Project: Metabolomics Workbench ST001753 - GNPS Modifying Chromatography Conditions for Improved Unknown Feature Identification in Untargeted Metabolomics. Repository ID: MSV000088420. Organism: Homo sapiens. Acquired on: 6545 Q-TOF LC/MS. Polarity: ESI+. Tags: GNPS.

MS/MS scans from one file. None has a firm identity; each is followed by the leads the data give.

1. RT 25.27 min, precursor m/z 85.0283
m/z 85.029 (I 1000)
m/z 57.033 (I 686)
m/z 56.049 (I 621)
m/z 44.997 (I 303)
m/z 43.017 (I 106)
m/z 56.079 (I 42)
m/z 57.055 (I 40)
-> Likely formula C4H4O2 ([M+H]+, ion C4H5O2+). This scan alone may not settle the call.
Candidates for C4H4O2 [M+H]+, with the chance of each: 2(5H)-Furanone, O=C1C=CCO1: 0.42; 3-methylcyclopropane-1,2-dione, CC1C(=O)C1=O: 0.03; 2H-oxete-4-carbaldehyde, O=CC1=CCO1: 0.03; something else: 0.52
Peak formulas, by exact mass: 43.017 = C2H3O+ (C2H2O lost); 44.997 = CHO2+ (C3H4 lost); 57.033 = C3H5O+ (CO lost); 85.029 = precursor

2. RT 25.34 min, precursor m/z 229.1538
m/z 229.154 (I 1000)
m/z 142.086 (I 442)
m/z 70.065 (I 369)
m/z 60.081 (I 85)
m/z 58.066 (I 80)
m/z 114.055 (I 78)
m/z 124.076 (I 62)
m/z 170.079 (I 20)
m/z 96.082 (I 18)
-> Likely Tmap, CC(C(=O)N1CCCC1C(=O)[O-])[N+](C)(C)C (C11H21N2O3, [M]+).
Candidates for C11H20N2O3 [M]+, with the chance of each: Tmap, CC(C(=O)N1CCCC1C(=O)[O-])[N+](C)(C)C: 0.70; something else: 0.30
Peak formulas, by exact mass: 58.066 = C3H8N+; 60.081 = C3H10N+ protonated trimethylamine; 70.065 = C4H8N+ pyrrolinium (proline/pyrrolidine immonium); 96.082 = C6H10N+; 114.055 = C5H8NO2+; 124.076 = C7H10NO+; 142.086 = C7H12NO2+ (C4H9NO lost); 229.154 = precursor

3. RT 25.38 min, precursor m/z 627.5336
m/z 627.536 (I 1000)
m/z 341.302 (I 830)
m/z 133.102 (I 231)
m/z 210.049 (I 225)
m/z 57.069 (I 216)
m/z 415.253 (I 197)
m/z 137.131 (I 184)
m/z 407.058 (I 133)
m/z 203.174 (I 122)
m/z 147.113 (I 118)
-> Best ion formula, uncertain: C41H71O4+.
Peak formulas, by exact mass: 57.069 = C4H9+; 133.102 = C10H13+; 137.131 = C10H17+; 341.302 = C21H41O3+; 627.536 = precursor

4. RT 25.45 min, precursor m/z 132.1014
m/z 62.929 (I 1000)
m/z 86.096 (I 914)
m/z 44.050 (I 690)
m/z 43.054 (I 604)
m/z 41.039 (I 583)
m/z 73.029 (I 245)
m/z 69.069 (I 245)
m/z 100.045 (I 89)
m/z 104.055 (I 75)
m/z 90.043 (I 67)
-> [M+H]+ of C6H13NO2; probably Leucine, CC(C)CC(N)C(=O)O or a near isomer. Likely class: Carboxylic acids and derivatives.
Candidates for C6H13NO2 [M+H]+, with the chance of each: Leucine, CC(C)CC(N)C(=O)O: 0.84; something else: 0.16
Peak formulas, by exact mass: 41.039 = C3H5+ (C3H9NO2 lost); 43.054 = C3H7+ (C3H7NO2 lost); 44.050 = C2H6N+ (C4H8O2 lost); 69.069 = C5H9+ (CH5NO2 lost); 73.029 = C3H5O2+ (C3H9N lost); 86.096 = C5H12N+ (CH2O2 lost)

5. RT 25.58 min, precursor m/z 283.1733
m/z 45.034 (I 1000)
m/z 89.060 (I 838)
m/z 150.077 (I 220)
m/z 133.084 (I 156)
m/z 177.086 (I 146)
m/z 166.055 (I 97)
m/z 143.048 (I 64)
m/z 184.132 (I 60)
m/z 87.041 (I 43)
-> Fragments with one fitting formula: 89.060 C4H9O2+, 45.034 C2H5O+. Ranked ion formulas (unconfirmed): C12H27O7+, score 0.46.

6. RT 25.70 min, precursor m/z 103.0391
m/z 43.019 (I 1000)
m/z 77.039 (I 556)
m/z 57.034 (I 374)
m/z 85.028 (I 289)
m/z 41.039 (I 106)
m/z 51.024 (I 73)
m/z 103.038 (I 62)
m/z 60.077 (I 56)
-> [M+H]+ of C4H6O3; best candidate, uncertain: Acetoacetic acid, CC(=O)CC(=O)O.
Candidates for C4H6O3 [M+H]+, with the chance of each: Acetoacetic acid, CC(=O)CC(=O)O: 0.64; something else: 0.36
Peak formulas, by exact mass: 41.039 = C3H5+ (CH2O3 lost); 43.019 = C2H3O+ (C2H4O2 lost); 57.034 = C3H5O+ (CH2O2 lost); 85.028 = C4H5O2+ (H2O lost); 103.038 = precursor

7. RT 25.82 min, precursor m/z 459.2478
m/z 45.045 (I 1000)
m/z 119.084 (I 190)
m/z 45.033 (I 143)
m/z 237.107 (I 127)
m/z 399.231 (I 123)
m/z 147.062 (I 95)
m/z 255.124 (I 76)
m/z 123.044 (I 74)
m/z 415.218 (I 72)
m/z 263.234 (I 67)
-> Losses from the precursor: C2H4O2 to 399.231. Fragments with one fitting formula: 45.033 C2H5O+.

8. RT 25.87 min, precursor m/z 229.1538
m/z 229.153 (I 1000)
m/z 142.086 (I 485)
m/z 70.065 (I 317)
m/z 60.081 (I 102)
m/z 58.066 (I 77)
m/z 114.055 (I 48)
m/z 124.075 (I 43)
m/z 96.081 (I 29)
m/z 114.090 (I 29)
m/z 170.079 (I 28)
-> Likely Tmap, CC(C(=O)N1CCCC1C(=O)[O-])[N+](C)(C)C (C11H21N2O3, [M]+). Likely class: Carboxylic acids and derivatives.
Candidates for C11H20N2O3 [M]+, with the chance of each: Tmap, CC(C(=O)N1CCCC1C(=O)[O-])[N+](C)(C)C: 0.70; something else: 0.30
Peak formulas, by exact mass: 58.066 = C3H8N+; 60.081 = C3H10N+ protonated trimethylamine; 70.065 = C4H8N+ pyrrolinium (proline/pyrrolidine immonium); 96.081 = C6H10N+; 114.055 = C5H8NO2+; 114.090 = C6H12NO+; 124.075 = C7H10NO+; 142.086 = C7H12NO2+ (C4H9NO lost); 170.079 = C8H12NO3+ (C3H9N lost); 229.153 = precursor

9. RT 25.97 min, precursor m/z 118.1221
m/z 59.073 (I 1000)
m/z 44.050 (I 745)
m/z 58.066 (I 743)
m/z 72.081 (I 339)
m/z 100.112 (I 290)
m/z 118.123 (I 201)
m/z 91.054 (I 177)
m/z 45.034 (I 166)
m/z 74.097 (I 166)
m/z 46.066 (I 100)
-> Likely N,N-Diethylethanolamine, CCN(CC)CCO (C6H15NO, [M+H]+).
Candidates for C6H15NO [M+H]+, with the chance of each: N,N-Diethylethanolamine, CCN(CC)CCO: 0.80; something else: 0.20
Peak formulas, by exact mass: 44.050 = C2H6N+ (C4H10O lost); 45.034 = C2H5O+ (C4H11N lost); 46.066 = C2H8N+ (C4H8O lost); 58.066 = C3H8N+ (C3H8O lost); 72.081 = C4H10N+ (C2H6O lost); 74.097 = C4H12N+ (C2H4O lost); 100.112 = C6H14N+ (H2O lost); 118.123 = precursor

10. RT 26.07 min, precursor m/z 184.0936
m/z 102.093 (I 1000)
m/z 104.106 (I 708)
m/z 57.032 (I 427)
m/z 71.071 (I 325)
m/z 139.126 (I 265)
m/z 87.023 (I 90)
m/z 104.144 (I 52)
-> Likely formula C7H15NO3 ([M+Na]+, ion C7H15NNaO3+). Another ion of the same compound would help confirm this.
Peak formulas, by exact mass: 57.032 = C3H5O+; 102.093 = C5H12NO+ (C2H3NaO2 lost); 104.106 = C5H14NO+ (C2HNaO2 lost)

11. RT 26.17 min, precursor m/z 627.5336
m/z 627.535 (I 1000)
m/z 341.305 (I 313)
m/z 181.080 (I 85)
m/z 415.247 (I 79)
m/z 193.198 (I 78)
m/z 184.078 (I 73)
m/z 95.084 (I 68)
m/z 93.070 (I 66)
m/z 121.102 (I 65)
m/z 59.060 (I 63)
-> Best ion formula, uncertain: C41H71O4+.
Peak formulas, by exact mass: 93.070 = C7H9+; 121.102 = C9H13+; 341.305 = C21H41O3+; 627.535 = precursor

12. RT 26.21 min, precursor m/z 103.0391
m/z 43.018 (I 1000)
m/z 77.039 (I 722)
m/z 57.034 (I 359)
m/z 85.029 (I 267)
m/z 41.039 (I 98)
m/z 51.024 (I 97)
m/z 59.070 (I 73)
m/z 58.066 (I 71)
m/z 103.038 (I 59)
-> [M+H]+ of C4H6O3; best candidate, uncertain: Acetoacetic acid, CC(=O)CC(=O)O.
Candidates for C4H6O3 [M+H]+, with the chance of each: Acetoacetic acid, CC(=O)CC(=O)O: 0.64; something else: 0.36
Peak formulas, by exact mass: 41.039 = C3H5+ (CH2O3 lost); 43.018 = C2H3O+ (C2H4O2 lost); 57.034 = C3H5O+ (CH2O2 lost); 85.029 = C4H5O2+ (H2O lost); 103.038 = precursor

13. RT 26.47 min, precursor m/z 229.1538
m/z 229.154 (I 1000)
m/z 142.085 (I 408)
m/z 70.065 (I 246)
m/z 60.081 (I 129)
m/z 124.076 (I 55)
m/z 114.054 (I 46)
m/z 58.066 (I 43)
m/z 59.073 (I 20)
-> Likely Tmap, CC(C(=O)N1CCCC1C(=O)[O-])[N+](C)(C)C (C11H21N2O3, [M]+). Likely class: Carboxylic acids and derivatives.
Candidates for C11H20N2O3 [M]+, with the chance of each: Tmap, CC(C(=O)N1CCCC1C(=O)[O-])[N+](C)(C)C: 0.70; something else: 0.30
Peak formulas, by exact mass: 58.066 = C3H8N+; 60.081 = C3H10N+ protonated trimethylamine; 70.065 = C4H8N+ pyrrolinium (proline/pyrrolidine immonium); 114.054 = C5H8NO2+; 124.076 = C7H10NO+; 142.085 = C7H12NO2+ (C4H9NO lost); 229.154 = precursor

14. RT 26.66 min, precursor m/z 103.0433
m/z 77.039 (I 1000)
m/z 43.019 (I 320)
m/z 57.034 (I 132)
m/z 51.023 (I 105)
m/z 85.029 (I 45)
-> No annotation.

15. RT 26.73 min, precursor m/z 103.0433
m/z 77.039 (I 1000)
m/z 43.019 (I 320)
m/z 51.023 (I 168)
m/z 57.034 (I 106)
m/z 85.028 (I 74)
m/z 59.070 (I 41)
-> No annotation.

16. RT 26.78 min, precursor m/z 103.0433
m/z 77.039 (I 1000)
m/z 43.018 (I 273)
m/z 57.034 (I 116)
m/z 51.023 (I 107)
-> No confident match or formula.

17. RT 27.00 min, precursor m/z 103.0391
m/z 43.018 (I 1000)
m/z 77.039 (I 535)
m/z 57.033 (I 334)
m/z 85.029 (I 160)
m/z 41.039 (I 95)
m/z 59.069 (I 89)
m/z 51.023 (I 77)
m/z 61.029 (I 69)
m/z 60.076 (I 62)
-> [M+H]+ of C4H6O3; best candidate, uncertain: Acetoacetic acid, CC(=O)CC(=O)O.
Candidates for C4H6O3 [M+H]+, with the chance of each: Acetoacetic acid, CC(=O)CC(=O)O: 0.64; something else: 0.36
Peak formulas, by exact mass: 41.039 = C3H5+ (CH2O3 lost); 43.018 = C2H3O+ (C2H4O2 lost); 57.033 = C3H5O+ (CH2O2 lost); 61.029 = C2H5O2+ (C2H2O lost); 85.029 = C4H5O2+ (H2O lost)

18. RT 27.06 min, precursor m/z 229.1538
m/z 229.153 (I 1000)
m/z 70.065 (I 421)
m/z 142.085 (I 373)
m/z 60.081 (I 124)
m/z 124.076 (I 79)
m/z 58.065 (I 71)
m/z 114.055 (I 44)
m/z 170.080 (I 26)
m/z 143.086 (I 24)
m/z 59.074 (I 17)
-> Likely Tmap, CC(C(=O)N1CCCC1C(=O)[O-])[N+](C)(C)C (C11H21N2O3, [M]+). Likely class: Carboxylic acids and derivatives.
Candidates for C11H20N2O3 [M]+, with the chance of each: Tmap, CC(C(=O)N1CCCC1C(=O)[O-])[N+](C)(C)C: 0.70; something else: 0.30
Peak formulas, by exact mass: 58.065 = C3H8N+; 60.081 = C3H10N+ protonated trimethylamine; 70.065 = C4H8N+ pyrrolinium (proline/pyrrolidine immonium); 114.055 = C5H8NO2+; 124.076 = C7H10NO+; 142.085 = C7H12NO2+ (C4H9NO lost); 170.080 = C8H12NO3+ (C3H9N lost); 229.153 = precursor

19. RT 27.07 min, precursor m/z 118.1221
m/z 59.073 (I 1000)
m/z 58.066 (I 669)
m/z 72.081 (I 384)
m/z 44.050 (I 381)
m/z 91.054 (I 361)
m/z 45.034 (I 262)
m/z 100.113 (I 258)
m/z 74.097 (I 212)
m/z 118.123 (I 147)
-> Likely N,N-Diethylethanolamine, CCN(CC)CCO (C6H15NO, [M+H]+).
Candidates for C6H15NO [M+H]+, with the chance of each: N,N-Diethylethanolamine, CCN(CC)CCO: 0.80; something else: 0.20
Peak formulas, by exact mass: 44.050 = C2H6N+ (C4H10O lost); 45.034 = C2H5O+ (C4H11N lost); 58.066 = C3H8N+ (C3H8O lost); 72.081 = C4H10N+ (C2H6O lost); 74.097 = C4H12N+ (C2H4O lost); 100.113 = C6H14N+ (H2O lost); 118.123 = precursor

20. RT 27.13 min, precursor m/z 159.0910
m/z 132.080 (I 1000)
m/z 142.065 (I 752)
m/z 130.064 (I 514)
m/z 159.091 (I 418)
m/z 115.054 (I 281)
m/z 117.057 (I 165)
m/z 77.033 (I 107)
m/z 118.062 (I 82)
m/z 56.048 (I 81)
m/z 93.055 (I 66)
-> Likely formula C10H10N2 ([M+H]+, ion C10H11N2+).
Candidates for C10H10N2 [M+H]+, with the chance of each: 1,2,3,4-tetrahydropyrrolo[2,3-b]indole, c1ccc2c3c([nH]c2c1)NCC3: 0.15; something else: 0.85
Peak formulas, by exact mass: 56.048 = C3H6N+; 115.054 = C9H7+ (CH4N2 lost); 130.064 = C9H8N+ (CH3N lost); 132.080 = C9H10N+ (HCN lost); 142.065 = C10H8N+ (NH3 lost); 159.091 = precursor

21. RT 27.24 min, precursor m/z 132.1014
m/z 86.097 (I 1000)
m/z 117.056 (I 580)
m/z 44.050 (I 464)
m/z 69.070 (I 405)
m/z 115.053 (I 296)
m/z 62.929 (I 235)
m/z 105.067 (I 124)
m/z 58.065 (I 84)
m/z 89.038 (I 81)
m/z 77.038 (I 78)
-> [M+H]+ of C6H13NO2; probably Leucine, CC(C)CC(N)C(=O)O or a near isomer. Likely class: Carboxylic acids and derivatives.
Candidates for C6H13NO2 [M+H]+, with the chance of each: Leucine, CC(C)CC(N)C(=O)O: 0.77; something else: 0.23
Peak formulas, by exact mass: 44.050 = C2H6N+ (C4H8O2 lost); 58.065 = C3H8N+ (C3H6O2 lost); 69.070 = C5H9+ (CH5NO2 lost); 86.097 = C5H12N+ (CH2O2 lost)

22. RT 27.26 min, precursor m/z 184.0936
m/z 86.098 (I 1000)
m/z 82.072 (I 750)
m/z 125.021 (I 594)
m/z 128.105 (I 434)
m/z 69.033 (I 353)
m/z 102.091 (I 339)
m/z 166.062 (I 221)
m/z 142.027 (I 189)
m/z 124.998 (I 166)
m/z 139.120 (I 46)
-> Best ion formula, uncertain: C7H15NNaO3+. This spectrum alone may not be enough to confirm it. Some main peaks are unassigned, so the spectrum may be mixed.

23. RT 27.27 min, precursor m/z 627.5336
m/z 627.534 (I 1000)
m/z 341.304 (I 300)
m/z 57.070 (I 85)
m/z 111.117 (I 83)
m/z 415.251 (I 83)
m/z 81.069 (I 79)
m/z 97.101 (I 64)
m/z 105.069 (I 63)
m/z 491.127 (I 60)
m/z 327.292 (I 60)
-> Best ion formula, uncertain: C41H71O4+.
Peak formulas, by exact mass: 57.070 = C4H9+; 81.069 = C6H9+; 97.101 = C7H13+; 105.069 = C8H9+; 111.117 = C8H15+; 327.292 = C20H39O3+; 341.304 = C21H41O3+; 627.534 = precursor

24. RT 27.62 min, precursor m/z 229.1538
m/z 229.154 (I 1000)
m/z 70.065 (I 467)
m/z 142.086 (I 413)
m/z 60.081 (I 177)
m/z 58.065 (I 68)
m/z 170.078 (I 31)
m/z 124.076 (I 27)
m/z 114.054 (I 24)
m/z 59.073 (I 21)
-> Likely Tmap, CC(C(=O)N1CCCC1C(=O)[O-])[N+](C)(C)C (C11H21N2O3, [M]+).
Candidates for C11H20N2O3 [M]+, with the chance of each: Tmap, CC(C(=O)N1CCCC1C(=O)[O-])[N+](C)(C)C: 0.70; something else: 0.30
Peak formulas, by exact mass: 58.065 = C3H8N+; 60.081 = C3H10N+ protonated trimethylamine; 70.065 = C4H8N+ pyrrolinium (proline/pyrrolidine immonium); 114.054 = C5H8NO2+; 124.076 = C7H10NO+; 142.086 = C7H12NO2+ (C4H9NO lost); 229.154 = precursor

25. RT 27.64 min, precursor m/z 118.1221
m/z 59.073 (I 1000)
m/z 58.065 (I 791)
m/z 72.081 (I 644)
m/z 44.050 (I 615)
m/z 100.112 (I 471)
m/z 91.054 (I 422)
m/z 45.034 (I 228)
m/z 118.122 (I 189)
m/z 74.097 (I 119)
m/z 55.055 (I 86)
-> Likely N,N-Diethylethanolamine, CCN(CC)CCO (C6H15NO, [M+H]+). Likely class: Organonitrogen compounds.
Candidates for C6H15NO [M+H]+, with the chance of each: N,N-Diethylethanolamine, CCN(CC)CCO: 0.79; something else: 0.21
Peak formulas, by exact mass: 44.050 = C2H6N+ (C4H10O lost); 45.034 = C2H5O+ (C4H11N lost); 55.055 = C4H7+ (C2H9NO lost); 58.065 = C3H8N+ (C3H8O lost); 72.081 = C4H10N+ (C2H6O lost); 74.097 = C4H12N+ (C2H4O lost); 100.112 = C6H14N+ (H2O lost); 118.122 = precursor

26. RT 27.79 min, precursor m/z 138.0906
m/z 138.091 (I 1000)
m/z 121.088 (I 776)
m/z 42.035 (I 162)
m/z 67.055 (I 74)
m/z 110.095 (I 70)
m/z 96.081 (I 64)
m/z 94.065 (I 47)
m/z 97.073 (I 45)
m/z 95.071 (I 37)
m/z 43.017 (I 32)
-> Likely formula C8H11NO ([M+H]+, ion C8H12NO+).
Candidates, with the chance of each: 2,4,6-Trimethylpyridine 1-oxide, Cc1cc(C)[n+]([O-])c(C)c1 as [M+H]+: 0.25; 1-hydroxy-2,4,5-trimethylpyridin-1-ium, Cc1cc(C)[n+](O)cc1C as [M]+: 0.13; 1-hydroxy-2,3,6-trimethylpyridin-1-ium, Cc1ccc(C)[n+](O)c1C as [M]+: 0.09; 1-hydroxy-2,3,4-trimethylpyridin-1-ium, Cc1cc[n+](O)c(C)c1C as [M]+: 0.07; 2,3,5-trimethyl-1-oxidopyridin-1-ium, Cc1cc(C)c(C)[n+]([O-])c1 as [M+H]+: 0.04; something else: 0.42
Peak formulas, by exact mass: 42.035 = C2H4N+ (C6H8O lost); 43.017 = C2H3O+ (C6H9N lost); 67.055 = C5H7+ (C3H5NO lost); 94.065 = C6H8N+ (C2H4O lost); 96.081 = C6H10N+ (C2H2O lost); 110.095 = C7H12N+ (CO lost); 138.091 = precursor

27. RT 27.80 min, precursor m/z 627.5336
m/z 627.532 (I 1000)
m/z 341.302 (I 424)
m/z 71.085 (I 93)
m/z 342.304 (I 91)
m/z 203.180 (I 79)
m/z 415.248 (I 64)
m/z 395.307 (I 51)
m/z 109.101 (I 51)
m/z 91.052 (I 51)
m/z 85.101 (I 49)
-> Best ion formula, uncertain: C41H71O4+. This scan alone may not settle the call.
Peak formulas, by exact mass: 71.085 = C5H11+; 85.101 = C6H13+; 109.101 = C8H13+; 203.180 = C15H23+; 341.302 = C21H41O3+; 627.532 = precursor

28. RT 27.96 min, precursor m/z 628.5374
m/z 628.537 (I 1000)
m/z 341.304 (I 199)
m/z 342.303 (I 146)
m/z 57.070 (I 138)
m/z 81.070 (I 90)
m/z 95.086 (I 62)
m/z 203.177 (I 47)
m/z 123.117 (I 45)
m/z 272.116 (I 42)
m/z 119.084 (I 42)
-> Fragments with one fitting formula: 123.117 C9H15+, 95.086 C7H11+, 81.070 C6H9+, 57.070 C4H9+.

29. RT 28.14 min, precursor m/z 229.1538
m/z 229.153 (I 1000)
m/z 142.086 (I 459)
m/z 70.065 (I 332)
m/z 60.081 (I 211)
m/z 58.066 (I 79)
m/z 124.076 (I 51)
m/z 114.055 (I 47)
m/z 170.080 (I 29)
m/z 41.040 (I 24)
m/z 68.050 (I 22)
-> Likely Tmap, CC(C(=O)N1CCCC1C(=O)[O-])[N+](C)(C)C (C11H21N2O3, [M]+).
Candidates for C11H20N2O3 [M]+, with the chance of each: Tmap, CC(C(=O)N1CCCC1C(=O)[O-])[N+](C)(C)C: 0.70; something else: 0.30
Peak formulas, by exact mass: 41.040 = C3H5+; 58.066 = C3H8N+; 60.081 = C3H10N+ protonated trimethylamine; 68.050 = C4H6N+; 70.065 = C4H8N+ pyrrolinium (proline/pyrrolidine immonium); 114.055 = C5H8NO2+; 124.076 = C7H10NO+; 142.086 = C7H12NO2+ (C4H9NO lost); 170.080 = C8H12NO3+ (C3H9N lost); 229.153 = precursor

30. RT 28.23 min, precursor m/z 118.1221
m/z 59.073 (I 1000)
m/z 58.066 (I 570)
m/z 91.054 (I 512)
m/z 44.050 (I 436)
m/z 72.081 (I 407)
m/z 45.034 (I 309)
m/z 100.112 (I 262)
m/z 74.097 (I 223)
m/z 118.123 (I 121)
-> Likely N,N-Diethylethanolamine, CCN(CC)CCO (C6H15NO, [M+H]+).
Candidates for C6H15NO [M+H]+, with the chance of each: N,N-Diethylethanolamine, CCN(CC)CCO: 0.79; something else: 0.21
Peak formulas, by exact mass: 44.050 = C2H6N+ (C4H10O lost); 45.034 = C2H5O+ (C4H11N lost); 58.066 = C3H8N+ (C3H8O lost); 72.081 = C4H10N+ (C2H6O lost); 74.097 = C4H12N+ (C2H4O lost); 100.112 = C6H14N+ (H2O lost); 118.123 = precursor

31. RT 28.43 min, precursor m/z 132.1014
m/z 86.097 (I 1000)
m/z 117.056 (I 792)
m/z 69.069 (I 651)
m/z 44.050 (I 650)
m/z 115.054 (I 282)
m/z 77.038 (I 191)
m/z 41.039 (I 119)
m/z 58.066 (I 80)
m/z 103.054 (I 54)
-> [M+H]+ of C6H13NO2; probably Leucine, CC(C)CC(N)C(=O)O or a near isomer.
Candidates for C6H13NO2 [M+H]+, with the chance of each: Leucine, CC(C)CC(N)C(=O)O: 0.76; something else: 0.24
Peak formulas, by exact mass: 41.039 = C3H5+ (C3H9NO2 lost); 44.050 = C2H6N+ (C4H8O2 lost); 58.066 = C3H8N+ (C3H6O2 lost); 69.069 = C5H9+ (CH5NO2 lost); 86.097 = C5H12N+ (CH2O2 lost)

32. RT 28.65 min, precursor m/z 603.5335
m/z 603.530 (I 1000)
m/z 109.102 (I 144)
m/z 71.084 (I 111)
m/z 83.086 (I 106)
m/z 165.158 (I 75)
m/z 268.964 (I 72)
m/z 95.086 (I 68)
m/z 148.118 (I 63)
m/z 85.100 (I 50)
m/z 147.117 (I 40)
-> Best ion formula, uncertain: C39H71O4+.
Peak formulas, by exact mass: 71.084 = C5H11+; 83.086 = C6H11+; 85.100 = C6H13+; 95.086 = C7H11+; 109.102 = C8H13+; 147.117 = C11H15+; 603.530 = precursor

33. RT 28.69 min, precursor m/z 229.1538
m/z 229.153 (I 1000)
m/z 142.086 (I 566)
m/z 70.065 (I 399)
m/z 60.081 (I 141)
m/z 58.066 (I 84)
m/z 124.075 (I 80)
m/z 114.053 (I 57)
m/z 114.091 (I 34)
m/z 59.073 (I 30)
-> [M]+ of C11H21N2O3; best candidate, uncertain: Tmap, CC(C(=O)N1CCCC1C(=O)[O-])[N+](C)(C)C.
Candidates for C11H20N2O3 [M]+, with the chance of each: Tmap, CC(C(=O)N1CCCC1C(=O)[O-])[N+](C)(C)C: 0.70; something else: 0.30
Peak formulas, by exact mass: 58.066 = C3H8N+; 60.081 = C3H10N+; 70.065 = C4H8N+; 114.053 = C5H8NO2+; 114.091 = C6H12NO+; 124.075 = C7H10NO+; 142.086 = C7H12NO2+ (C4H9NO lost); 229.153 = precursor

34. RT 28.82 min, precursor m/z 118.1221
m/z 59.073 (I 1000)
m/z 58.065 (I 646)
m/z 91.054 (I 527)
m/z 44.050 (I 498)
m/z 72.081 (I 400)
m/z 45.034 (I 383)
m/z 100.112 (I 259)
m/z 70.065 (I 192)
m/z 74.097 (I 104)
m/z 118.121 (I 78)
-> Likely N,N-Diethylethanolamine, CCN(CC)CCO (C6H15NO, [M+H]+).
Candidates for C6H15NO [M+H]+, with the chance of each: N,N-Diethylethanolamine, CCN(CC)CCO: 0.79; something else: 0.21
Peak formulas, by exact mass: 44.050 = C2H6N+ (C4H10O lost); 45.034 = C2H5O+ (C4H11N lost); 58.065 = C3H8N+ (C3H8O lost); 70.065 = C4H8N+ (C2H8O lost); 72.081 = C4H10N+ (C2H6O lost); 74.097 = C4H12N+ (C2H4O lost); 100.112 = C6H14N+ (H2O lost); 118.121 = precursor
